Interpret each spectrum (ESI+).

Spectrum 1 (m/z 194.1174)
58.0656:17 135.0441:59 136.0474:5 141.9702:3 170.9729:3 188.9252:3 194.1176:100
[M]+ of C11H16NO2; a weak lead is (4-carboxyphenyl)methyl-trimethylazanium, C[N+](C)(C)Cc1ccc(C(=O)O)cc1 or something close to it. It comes off at 0.0 min.
Assigned peaks: m/z 58.0656 C3H8N+; m/z 135.0441 C8H7O2+; m/z 194.1176 C11H16NO2+ (precursor)
Possible structures for C11H16NO2 [M]+ (probability): (4-carboxyphenyl)methyl-trimethylazanium, C[N+](C)(C)Cc1ccc(C(=O)O)cc1: 39%; (3-carboxyphenyl)methyl-trimethylazanium, C[N+](C)(C)Cc1cccc(C(=O)O)c1: 6%; other: 55%

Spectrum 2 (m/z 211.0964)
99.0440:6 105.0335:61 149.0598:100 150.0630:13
[M+H]+ of C11H14O4; a weak lead is 2-(2-Hydroxyethoxy)ethyl benzoate, O=C(OCCOCCO)c1ccccc1 or something close to it. It comes off at 0.1 min.
Assigned peaks: m/z 99.0440 C5H7O2+; m/z 105.0335 C7H5O+; m/z 149.0598 C9H9O2+
Possible structures for C11H14O4 [M+H]+ (probability): 2-(2-Hydroxyethoxy)ethyl benzoate, O=C(OCCOCCO)c1ccccc1: 44%; other: 56%

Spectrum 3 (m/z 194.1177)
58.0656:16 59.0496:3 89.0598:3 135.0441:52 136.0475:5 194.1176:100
[M]+ of C11H16NO2; a weak lead is (4-carboxyphenyl)methyl-trimethylazanium, C[N+](C)(C)Cc1ccc(C(=O)O)cc1 or something close to it. It comes off at 0.2 min.
Assigned peaks: m/z 58.0656 C3H8N+; m/z 59.0496 C3H7O+; m/z 135.0441 C8H7O2+; m/z 194.1176 C11H16NO2+ (precursor)
Possible structures for C11H16NO2 [M]+ (probability): (4-carboxyphenyl)methyl-trimethylazanium, C[N+](C)(C)Cc1ccc(C(=O)O)cc1: 39%; (3-carboxyphenyl)methyl-trimethylazanium, C[N+](C)(C)Cc1cccc(C(=O)O)c1: 6%; other: 55%

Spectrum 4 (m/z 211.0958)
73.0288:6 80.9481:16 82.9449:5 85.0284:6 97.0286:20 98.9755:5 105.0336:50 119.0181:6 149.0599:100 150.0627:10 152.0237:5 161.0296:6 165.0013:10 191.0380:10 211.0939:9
Ion C11H15O4+, likely [M+H]+ of C11H14O4; structure open. It comes off at 0.2 min.
Assigned peaks: m/z 73.0288 C3H5O2+; m/z 85.0284 C4H5O2+; m/z 97.0286 C5H5O2+; m/z 105.0336 C7H5O+; m/z 149.0599 C9H9O2+
Possible structures for C11H14O4 [M+H]+ (probability): 2-(2-Hydroxyethoxy)ethyl benzoate, O=C(OCCOCCO)c1ccccc1: 21%; other: 79%

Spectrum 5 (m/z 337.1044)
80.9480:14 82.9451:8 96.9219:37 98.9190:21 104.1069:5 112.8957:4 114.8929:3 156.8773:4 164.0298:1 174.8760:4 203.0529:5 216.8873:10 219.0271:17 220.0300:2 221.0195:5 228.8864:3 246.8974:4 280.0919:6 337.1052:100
Ion formula probably C18H18NaO5+. It comes off at 0.2 min.

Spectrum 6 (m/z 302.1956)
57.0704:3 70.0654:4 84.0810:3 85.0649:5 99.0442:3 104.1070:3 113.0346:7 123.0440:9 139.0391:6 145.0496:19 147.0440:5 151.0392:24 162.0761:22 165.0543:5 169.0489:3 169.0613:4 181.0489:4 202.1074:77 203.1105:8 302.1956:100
Ion formula probably C15H28NO5+. It comes off at 0.5 min.
Assigned peaks: m/z 57.0704 C4H9+; m/z 70.0654 C4H8N+; m/z 84.0810 C5H10N+; m/z 85.0649 C5H9O+; m/z 99.0442 C5H7O2+; m/z 104.1070 C5H14NO+; m/z 123.0440 C7H7O2+; m/z 139.0391 C7H7O3+; m/z 145.0496 C6H9O4+; m/z 147.0440 C9H7O2+; m/z 151.0392 C8H7O3+; m/z 162.0761 C6H12NO4+; m/z 165.0543 C9H9O3+; m/z 202.1074 C9H16NO4+; m/z 302.1956 C15H28NO5+ (precursor)
Possible structures for C15H27NO5 [M+H]+ (probability): CC1(C)CC(O)CC(C)(C)N1CCOC(=O)CCC(=O)O: 22%; CC1(C)CC(O)CC(C)(C)N1CCOC(=O)CCOC=O: 8%; other: 70%

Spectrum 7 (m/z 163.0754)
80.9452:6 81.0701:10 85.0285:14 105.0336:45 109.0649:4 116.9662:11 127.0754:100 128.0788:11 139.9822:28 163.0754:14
Ion C10H11O2+, likely [M+H]+ of C10H10O2; structure open. It comes off at 0.6 min.

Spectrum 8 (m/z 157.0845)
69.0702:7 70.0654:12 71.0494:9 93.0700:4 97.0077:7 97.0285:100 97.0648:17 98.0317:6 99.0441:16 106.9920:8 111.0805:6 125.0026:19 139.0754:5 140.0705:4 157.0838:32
Fragments with one fitting formula: 111.0805 C7H11O+, 99.0441 C5H7O2+, 97.0648 C6H9O+, 97.0285 C5H5O2+, 71.0494 C4H7O+, 69.0702 C5H9+. No confident formula. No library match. It comes off at 0.6 min.

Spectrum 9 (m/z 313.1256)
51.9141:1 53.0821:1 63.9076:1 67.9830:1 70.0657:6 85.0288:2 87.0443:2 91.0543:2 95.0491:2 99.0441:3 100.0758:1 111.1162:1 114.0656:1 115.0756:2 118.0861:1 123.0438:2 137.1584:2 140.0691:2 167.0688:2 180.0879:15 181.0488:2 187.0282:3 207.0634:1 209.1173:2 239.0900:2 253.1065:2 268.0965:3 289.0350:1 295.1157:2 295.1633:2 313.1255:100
Mass differences fit H2O to 295.1157, C6H10O4 to 167.0688. Fragments with one fitting formula: 118.0861 C5H12NO2+, 115.0756 C6H11O2+, 114.0656 C4H8N3O+, 111.1162 C8H15+, 100.0758 C5H10NO+, 99.0441 C5H7O2+, 91.0543 C7H7+, 87.0443 C4H7O2+, 85.0288 C4H5O2+, 70.0657 C4H8N+. Formula candidates: C11H17N6O5+, score 0.16. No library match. It comes off at 0.6 min.

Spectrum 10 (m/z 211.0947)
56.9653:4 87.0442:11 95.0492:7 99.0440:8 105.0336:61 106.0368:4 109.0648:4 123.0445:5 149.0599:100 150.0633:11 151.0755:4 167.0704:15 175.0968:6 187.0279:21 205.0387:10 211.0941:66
Ion formula probably C9H16NaO4+. This ion alone may not settle the call. It comes off at 0.7 min.

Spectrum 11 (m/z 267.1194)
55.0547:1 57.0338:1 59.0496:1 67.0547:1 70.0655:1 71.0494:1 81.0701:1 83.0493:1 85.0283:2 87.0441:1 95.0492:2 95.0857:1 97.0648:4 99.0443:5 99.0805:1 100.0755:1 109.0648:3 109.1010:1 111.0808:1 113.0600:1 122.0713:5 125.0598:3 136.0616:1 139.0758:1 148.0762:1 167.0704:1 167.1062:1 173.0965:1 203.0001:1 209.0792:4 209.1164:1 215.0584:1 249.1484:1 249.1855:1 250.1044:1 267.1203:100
Fragments with one fitting formula: 125.0598 C7H9O2+, 122.0713 C6H8N3+, 113.0600 C6H9O2+, 111.0808 C7H11O+, 109.1010 C8H13+, 99.0805 C6H11O+, 99.0443 C5H7O2+, 97.0648 C6H9O+, 95.0857 C7H11+, 95.0492 C6H7O+, 87.0441 C4H7O2+, 85.0283 C4H5O2+, 83.0493 C5H7O+, 81.0701 C6H9+, 71.0494 C4H7O+, 70.0655 C4H8N+, 67.0547 C5H7+, 59.0496 C3H7O+, 57.0338 C3H5O+, 55.0547 C4H7+. No confident formula. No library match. It comes off at 0.7 min.

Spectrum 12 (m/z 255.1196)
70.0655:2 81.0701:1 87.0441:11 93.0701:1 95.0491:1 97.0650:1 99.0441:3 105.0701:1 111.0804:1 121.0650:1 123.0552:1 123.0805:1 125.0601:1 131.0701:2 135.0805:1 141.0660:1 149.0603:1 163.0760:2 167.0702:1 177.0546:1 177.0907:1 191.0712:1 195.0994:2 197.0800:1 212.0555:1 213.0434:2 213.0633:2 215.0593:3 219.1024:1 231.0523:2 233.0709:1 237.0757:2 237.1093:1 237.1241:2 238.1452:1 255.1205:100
Mass differences fit C2H4O2 to 195.0994. Fragments with one fitting formula: 105.0701 C8H9+, 99.0441 C5H7O2+, 97.0650 C6H9O+, 93.0701 C7H9+, 87.0441 C4H7O2+, 81.0701 C6H9+. No confident formula. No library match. It comes off at 0.7 min.

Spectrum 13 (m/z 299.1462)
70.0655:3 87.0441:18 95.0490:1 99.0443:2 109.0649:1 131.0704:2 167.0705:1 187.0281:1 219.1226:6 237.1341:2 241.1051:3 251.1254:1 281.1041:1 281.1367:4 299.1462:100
Mass differences fit H2O to 281.1367. Fragments with one fitting formula: 131.0704 C6H11O3+, 109.0649 C7H9O+, 99.0443 C5H7O2+, 87.0441 C4H7O2+, 70.0655 C4H8N+. No confident formula. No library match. It comes off at 0.7 min.

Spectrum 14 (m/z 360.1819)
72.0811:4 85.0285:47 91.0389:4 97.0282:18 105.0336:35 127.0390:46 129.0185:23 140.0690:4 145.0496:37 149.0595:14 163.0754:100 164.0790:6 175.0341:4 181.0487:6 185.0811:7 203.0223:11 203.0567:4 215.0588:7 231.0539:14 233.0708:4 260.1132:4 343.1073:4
Ion formula probably C20H26NO5+. A better scan would help confirm this. It comes off at 0.7 min.
Assigned peaks: m/z 72.0811 C4H10N+; m/z 85.0285 C4H5O2+; m/z 91.0389 C3H7O3+; m/z 97.0282 C5H5O2+; m/z 105.0336 C7H5O+; m/z 127.0390 C6H7O3+; m/z 129.0185 C5H5O4+; m/z 145.0496 C6H9O4+; m/z 149.0595 C9H9O2+; m/z 163.0754 C10H11O2+; m/z 181.0487 C9H9O4+; m/z 185.0811 C9H13O4+; m/z 231.0539 C12H9NO4+•

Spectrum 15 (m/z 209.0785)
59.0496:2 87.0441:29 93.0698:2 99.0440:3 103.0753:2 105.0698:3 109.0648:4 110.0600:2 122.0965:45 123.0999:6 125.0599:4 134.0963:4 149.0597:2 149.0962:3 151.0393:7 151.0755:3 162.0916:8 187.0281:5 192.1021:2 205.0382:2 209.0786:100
Ion formula C9H14NaO4+; adduct and structure open. This ion alone may not settle the call. It comes off at 0.7 min.

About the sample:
Source: Homo sapiens
Acquired on: Q Exactive
Study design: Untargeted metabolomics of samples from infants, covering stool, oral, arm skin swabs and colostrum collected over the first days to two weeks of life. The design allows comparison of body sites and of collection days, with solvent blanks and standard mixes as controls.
Extract: ethanol-water (9:1)
Method: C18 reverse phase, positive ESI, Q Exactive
Time: day 3
Material: oral cavity swab
Keywords: SEED, untargeted metabolomics, fecal
